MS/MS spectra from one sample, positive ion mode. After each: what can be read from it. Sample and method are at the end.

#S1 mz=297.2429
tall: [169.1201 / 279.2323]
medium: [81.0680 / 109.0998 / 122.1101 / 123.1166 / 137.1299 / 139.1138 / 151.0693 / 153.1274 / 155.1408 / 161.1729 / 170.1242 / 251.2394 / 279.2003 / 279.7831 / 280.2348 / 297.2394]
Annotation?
Assigned ions: 279.2323 C18H31O2+, 153.1274 C10H17O+. The ion is C18H33O3+. RT = 6.3 min

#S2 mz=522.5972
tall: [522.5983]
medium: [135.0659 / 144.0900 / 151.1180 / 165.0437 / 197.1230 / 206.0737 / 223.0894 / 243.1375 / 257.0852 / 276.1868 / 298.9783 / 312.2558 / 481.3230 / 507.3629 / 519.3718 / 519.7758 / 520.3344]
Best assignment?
Ion formula probably C36H76N+. Much of the strong signal is not assigned to this ion. RT = 6.4 min

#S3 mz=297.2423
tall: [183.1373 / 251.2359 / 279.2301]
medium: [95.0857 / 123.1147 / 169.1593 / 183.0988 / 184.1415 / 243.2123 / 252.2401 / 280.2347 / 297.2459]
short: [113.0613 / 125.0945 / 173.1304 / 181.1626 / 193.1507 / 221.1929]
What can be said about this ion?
Likely formula C18H32O3 ([M+H]+, ion C18H33O3+). RT = 6.4 min

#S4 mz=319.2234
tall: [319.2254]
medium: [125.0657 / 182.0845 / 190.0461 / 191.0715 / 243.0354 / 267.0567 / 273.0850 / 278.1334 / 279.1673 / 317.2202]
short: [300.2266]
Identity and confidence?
Ion formula probably C20H31O3+. This scan alone may not settle the call. RT = 6.5 min

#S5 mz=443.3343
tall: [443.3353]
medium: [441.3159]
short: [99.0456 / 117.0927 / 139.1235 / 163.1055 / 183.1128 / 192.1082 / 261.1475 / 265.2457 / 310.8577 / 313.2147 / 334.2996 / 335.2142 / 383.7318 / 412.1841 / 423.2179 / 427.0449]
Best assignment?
Ion formula probably C23H48NaO6+. This ion alone may not settle the call. RT = 6.6 min

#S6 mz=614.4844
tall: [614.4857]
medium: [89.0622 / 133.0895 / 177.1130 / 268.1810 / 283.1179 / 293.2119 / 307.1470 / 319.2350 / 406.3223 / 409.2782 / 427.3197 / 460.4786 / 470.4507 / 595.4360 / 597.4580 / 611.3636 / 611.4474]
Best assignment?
The ion is C31H68NO10+. This scan alone may not settle the call. RT = 6.6 min

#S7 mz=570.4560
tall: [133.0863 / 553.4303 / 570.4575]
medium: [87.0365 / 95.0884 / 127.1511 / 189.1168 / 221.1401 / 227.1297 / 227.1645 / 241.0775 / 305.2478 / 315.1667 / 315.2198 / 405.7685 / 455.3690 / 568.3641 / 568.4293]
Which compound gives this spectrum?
Ion formula probably C29H64NO9+. This scan alone may not settle the call. RT = 6.6 min

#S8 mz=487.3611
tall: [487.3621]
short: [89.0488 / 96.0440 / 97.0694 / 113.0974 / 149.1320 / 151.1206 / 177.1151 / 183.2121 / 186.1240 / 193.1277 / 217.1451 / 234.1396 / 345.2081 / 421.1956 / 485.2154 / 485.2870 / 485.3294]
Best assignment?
Ion formula probably C25H52NaO7+. This ion alone may not settle the call. RT = 6.6 min

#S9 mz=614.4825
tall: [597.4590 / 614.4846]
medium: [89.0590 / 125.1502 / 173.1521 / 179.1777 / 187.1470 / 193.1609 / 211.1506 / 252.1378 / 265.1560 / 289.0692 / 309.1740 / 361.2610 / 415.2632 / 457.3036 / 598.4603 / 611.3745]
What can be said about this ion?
The ion is C31H68NO10+. This scan alone may not settle the call. RT = 6.6 min

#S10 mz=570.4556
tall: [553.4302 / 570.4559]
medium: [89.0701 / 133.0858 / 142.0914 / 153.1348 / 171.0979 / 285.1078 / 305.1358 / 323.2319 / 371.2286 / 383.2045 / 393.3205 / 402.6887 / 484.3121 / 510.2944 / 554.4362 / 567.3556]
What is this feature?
The ion is C29H64NO9+. This scan alone may not settle the call. Much of the strong signal is not assigned to this ion. RT = 6.6 min

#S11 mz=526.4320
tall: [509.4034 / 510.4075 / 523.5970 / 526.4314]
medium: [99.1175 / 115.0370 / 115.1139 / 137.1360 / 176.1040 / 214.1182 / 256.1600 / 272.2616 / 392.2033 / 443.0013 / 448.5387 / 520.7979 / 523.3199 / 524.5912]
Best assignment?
Ion formula probably C27H60NO8+. This scan alone may not settle the call. Much of the strong signal is not assigned to this ion. RT = 6.7 min

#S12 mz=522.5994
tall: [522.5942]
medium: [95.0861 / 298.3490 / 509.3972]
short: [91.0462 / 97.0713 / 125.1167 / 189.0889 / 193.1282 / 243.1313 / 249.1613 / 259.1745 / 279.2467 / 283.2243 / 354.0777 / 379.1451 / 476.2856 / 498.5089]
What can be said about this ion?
Ion formula probably C36H76N+. This scan alone may not settle the call. RT = 6.7 min

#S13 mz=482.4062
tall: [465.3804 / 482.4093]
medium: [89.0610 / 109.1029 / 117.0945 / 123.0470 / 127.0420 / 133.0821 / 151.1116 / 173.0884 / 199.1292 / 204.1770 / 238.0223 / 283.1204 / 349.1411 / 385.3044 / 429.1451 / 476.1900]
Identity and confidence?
Ion formula probably C25H56NO7+. This scan alone may not settle the call. RT = 6.7 min

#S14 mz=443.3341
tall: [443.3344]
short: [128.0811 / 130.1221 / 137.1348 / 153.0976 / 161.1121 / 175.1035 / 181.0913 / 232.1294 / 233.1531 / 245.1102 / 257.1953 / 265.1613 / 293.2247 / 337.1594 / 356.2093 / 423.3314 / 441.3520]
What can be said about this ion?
Ion formula probably C23H48NaO6+. This ion alone may not settle the call. RT = 6.7 min

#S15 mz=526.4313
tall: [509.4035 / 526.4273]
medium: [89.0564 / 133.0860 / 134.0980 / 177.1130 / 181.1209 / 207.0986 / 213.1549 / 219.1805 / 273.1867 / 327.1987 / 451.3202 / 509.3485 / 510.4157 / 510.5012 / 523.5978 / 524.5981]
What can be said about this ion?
Ion formula probably C27H60NO8+. This scan alone may not settle the call. RT = 6.7 min

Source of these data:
MS platform: maXis
Study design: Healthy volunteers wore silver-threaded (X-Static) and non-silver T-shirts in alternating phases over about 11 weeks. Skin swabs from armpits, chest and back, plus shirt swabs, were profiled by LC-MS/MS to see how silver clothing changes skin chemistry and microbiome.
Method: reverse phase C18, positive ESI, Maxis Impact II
Run type: blank
Dataset: Lululemon clothes study
Repository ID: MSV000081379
